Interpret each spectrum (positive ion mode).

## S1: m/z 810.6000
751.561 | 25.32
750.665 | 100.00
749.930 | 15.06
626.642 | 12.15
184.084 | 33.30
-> Best ion formula, uncertain: C46H85NO8P+. This scan alone may not settle the call. Much of the strong signal is not assigned to this ion. Elutes at 1265 s.

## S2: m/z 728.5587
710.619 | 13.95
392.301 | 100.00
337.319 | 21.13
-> Ion formula C41H79NO7P+; adduct and structure open. Elutes at 1326 s.

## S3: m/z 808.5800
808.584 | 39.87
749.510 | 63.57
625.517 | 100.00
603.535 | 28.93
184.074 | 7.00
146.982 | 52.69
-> Best ion formula, uncertain: C44H84NNaO8P+. Likely class: Glycerophospholipids. (p = 0.64). Elutes at 1260 s.
Peak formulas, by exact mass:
146.982 C2H5NaO4P+
749.510 C41H75NaO8P+ (C3H9N lost)
808.584 precursor

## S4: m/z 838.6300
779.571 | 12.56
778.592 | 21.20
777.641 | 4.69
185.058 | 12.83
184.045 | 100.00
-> Best ion formula, uncertain: C48H89NO8P+. This scan alone may not settle the call. Elutes at 1283 s.

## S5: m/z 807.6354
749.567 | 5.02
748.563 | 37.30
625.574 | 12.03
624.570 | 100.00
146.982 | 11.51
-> A weak lead: SM 40:2;O2, C45H89N2O6P, [M+Na]+. (p = 0.51). Elutes at 1334 s.
Peak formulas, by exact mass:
146.982 C2H5NaO4P+
748.563 C42H80NNaO6P+ (C3H9N lost)

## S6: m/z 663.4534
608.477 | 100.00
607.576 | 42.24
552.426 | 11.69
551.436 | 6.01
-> Ion formula C42H64O4P+; adduct and structure open. This scan alone may not settle the call. Elutes at 1267 s.

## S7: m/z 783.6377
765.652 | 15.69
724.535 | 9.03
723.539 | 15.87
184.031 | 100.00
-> Likely formula C45H87N2O6P ([M+H]+, ion C45H88N2O6P+). This scan alone may not settle the call. (p = 0.83). Elutes at 1242 s.

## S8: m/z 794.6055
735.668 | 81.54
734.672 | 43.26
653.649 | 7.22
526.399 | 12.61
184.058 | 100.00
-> Best ion formula, uncertain: C46H85NO7P+. Elutes at 1296 s.

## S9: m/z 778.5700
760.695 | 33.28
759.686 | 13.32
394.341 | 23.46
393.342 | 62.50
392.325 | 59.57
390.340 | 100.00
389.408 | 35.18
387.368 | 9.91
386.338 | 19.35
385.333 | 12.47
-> Ion formula C45H81NO7P+; adduct and structure open. This scan alone may not settle the call. Elutes at 1297 s.

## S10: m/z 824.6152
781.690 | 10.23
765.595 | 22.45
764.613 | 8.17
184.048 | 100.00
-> Best ion formula, uncertain: C47H87NO8P+. This scan alone may not settle the call. Elutes at 1292 s.

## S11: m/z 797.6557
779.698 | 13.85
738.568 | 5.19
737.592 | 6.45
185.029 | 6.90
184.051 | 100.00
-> A weak lead: SM 41:3;O2, C46H89N2O6P, [M+H]+. This scan alone may not settle the call. (p = 0.63). Elutes at 1292 s.
Peak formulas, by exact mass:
184.051 C12H8O2+•

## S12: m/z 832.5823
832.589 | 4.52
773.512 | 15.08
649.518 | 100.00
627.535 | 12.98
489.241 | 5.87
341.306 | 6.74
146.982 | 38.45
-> A weak lead: PC 38:4, C46H84NO8P, [M+Na]+. (p = 0.50). Elutes at 1240 s.
Peak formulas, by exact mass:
146.982 C2H5NaO4P+
341.306 C21H41O3+
773.512 C43H75NaO8P+ (C3H9N lost)
832.589 precursor

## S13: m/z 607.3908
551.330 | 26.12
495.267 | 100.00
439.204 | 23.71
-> Likely formula C38H55O4P ([M+H]+, ion C38H56O4P+). Likely class: Organic phosphoric acids and derivatives. (p = 0.88). Elutes at 1268 s.
Peak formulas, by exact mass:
439.204 C26H32O4P+ (C12H24 lost)
495.267 C30H40O4P+ (C8H16 lost)
551.330 C34H48O4P+ (C4H8 lost)
Structure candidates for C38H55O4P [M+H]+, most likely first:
CC(C)(C)c1ccc(OP(=O)(Oc2ccc(C(C)(C)C)cc2C(C)(C)C)Oc2ccc(C(C)(C)C)cc2C(C)(C)C)cc1 (in silico): 0.16
(2-tert-butylphenyl) bis(2,4-ditert-butylphenyl) phosphate, CC(C)(C)c1ccc(OP(=O)(Oc2ccccc2C(C)(C)C)Oc2ccc(C(C)(C)C)cc2C(C)(C)C)c(C(C)(C)C)c1: 0.04
other: 0.80

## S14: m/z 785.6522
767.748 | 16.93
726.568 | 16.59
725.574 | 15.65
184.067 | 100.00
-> Best ion formula, uncertain: C45H90N2O6P+. Much of the strong signal is not assigned to this ion. Elutes at 1316 s.

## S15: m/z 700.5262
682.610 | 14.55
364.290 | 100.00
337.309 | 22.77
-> Best ion formula, uncertain: C39H75NO7P+. This scan alone may not settle the call. (p = 0.77). Elutes at 1234 s.

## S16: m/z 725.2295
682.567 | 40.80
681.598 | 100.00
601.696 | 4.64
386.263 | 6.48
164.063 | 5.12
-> Best ion formula, uncertain: C33H41O18+. This scan alone may not settle the call. Much of the strong signal is not assigned to this ion. Elutes at 1305 s.

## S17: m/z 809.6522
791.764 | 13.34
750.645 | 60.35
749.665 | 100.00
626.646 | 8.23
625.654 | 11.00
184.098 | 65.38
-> Best ion formula, uncertain: C47H90N2O6P+. This scan alone may not settle the call. Elutes at 1271 s.

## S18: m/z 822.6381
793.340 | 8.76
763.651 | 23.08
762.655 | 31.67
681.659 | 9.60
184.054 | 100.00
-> Best ion formula, uncertain: C48H89NO7P+. This scan alone may not settle the call. Much of the strong signal is not assigned to this ion. Elutes at 1337 s.

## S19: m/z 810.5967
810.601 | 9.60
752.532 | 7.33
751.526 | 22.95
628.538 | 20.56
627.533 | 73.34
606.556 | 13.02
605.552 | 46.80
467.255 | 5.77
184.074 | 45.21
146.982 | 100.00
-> Ion formula C44H86NNaO8P+; adduct and structure open. This scan alone may not settle the call. (p = 0.92). Elutes at 1320 s.
Peak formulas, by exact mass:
146.982 C2H5NaO4P+
467.255 C23H41NaO6P+
605.552 C39H73O4+
751.526 C41H77NaO8P+ (C3H9N lost)
810.601 precursor

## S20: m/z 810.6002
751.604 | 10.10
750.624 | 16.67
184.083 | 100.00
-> Best ion formula, uncertain: C46H85NO8P+. Much of the strong signal is not assigned to this ion. Elutes at 1234 s.

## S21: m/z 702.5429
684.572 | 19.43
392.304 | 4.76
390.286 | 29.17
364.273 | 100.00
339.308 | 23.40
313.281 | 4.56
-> Ion formula C39H77NO7P+; adduct and structure open. Likely class: Glycerophospholipids. This scan alone may not settle the call. (p = 0.97). Elutes at 1307 s.

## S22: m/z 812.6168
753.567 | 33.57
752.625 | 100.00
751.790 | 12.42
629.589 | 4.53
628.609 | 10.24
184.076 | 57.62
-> Ion formula C46H87NO8P+; adduct and structure open. Elutes at 1315 s.

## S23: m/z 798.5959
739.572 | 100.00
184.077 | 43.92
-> Best ion formula, uncertain: C45H85NO8P+. This scan alone may not settle the call. Much of the strong signal is not assigned to this ion. Elutes at 1230 s.

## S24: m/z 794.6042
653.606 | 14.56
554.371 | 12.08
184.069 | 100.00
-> Best ion formula, uncertain: C46H85NO7P+. Elutes at 1262 s.

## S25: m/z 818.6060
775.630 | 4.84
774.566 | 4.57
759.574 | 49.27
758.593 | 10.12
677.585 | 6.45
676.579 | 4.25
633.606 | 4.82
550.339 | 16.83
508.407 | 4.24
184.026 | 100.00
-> Best ion formula, uncertain: C48H85NO7P+. This scan alone may not settle the call. Much of the strong signal is not assigned to this ion. Elutes at 1269 s.

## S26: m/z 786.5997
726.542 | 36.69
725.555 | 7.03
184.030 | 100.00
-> Best ion formula, uncertain: C44H85NO8P+. Elutes at 1228 s.

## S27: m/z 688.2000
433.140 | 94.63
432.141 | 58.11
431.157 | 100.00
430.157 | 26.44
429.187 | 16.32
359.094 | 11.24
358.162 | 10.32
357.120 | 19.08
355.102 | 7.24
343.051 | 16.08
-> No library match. Tentative formulas, best first: C34H35NNaO13+ (90% of fragment height). Elutes at 1303 s.

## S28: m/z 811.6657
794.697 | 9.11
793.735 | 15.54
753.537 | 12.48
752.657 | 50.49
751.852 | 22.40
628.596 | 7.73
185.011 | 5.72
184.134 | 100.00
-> Likely the lipid SM 42:3;O2 (C47H91N2O6P, [M+H]+). This scan alone may not settle the call. (p = 0.76). Elutes at 1326 s.
Peak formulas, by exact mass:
184.134 C10H18NO2+
185.011 C6H6N2O3P+

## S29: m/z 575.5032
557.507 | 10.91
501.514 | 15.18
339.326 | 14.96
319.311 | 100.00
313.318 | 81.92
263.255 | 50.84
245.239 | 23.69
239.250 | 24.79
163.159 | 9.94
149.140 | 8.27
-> Best ion formula, uncertain: C37H67O4+. This scan alone may not settle the call. Elutes at 1345 s.

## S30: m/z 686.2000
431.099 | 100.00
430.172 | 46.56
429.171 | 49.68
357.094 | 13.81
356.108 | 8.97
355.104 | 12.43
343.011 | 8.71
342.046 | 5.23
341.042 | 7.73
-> Reads as siloxane background ion. This scan alone may not settle the call. (p = 0.93). Elutes at 1301 s.

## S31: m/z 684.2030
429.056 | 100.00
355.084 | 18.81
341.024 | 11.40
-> Reads as siloxane background ion. This scan alone may not settle the call. (p = 0.93). Elutes at 1309 s.

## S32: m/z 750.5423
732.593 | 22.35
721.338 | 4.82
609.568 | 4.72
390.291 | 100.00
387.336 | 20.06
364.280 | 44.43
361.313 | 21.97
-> Likely the lipid PE 38:4 (C43H78NO8P, [M+H-H2O]+). This scan alone may not settle the call. (p = 0.75). Elutes at 1219 s.

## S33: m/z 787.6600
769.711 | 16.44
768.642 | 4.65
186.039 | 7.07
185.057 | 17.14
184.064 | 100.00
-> A weak lead: SM 40:2;O2, C45H89N2O6P, [M+H]+. The selected precursor is its M+2 isotope peak. (p = 0.62). Elutes at 1318 s.

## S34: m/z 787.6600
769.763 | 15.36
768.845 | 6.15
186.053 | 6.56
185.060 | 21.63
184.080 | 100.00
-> Best ion formula, uncertain: C45H90N2O6P+. The selected precursor is its M+2 isotope peak. Elutes at 1341 s.

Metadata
Instrument: LTQ Velos ETD
Method: LC-MS/MS lipidomics positive mode
Run type: pooled QC
Project: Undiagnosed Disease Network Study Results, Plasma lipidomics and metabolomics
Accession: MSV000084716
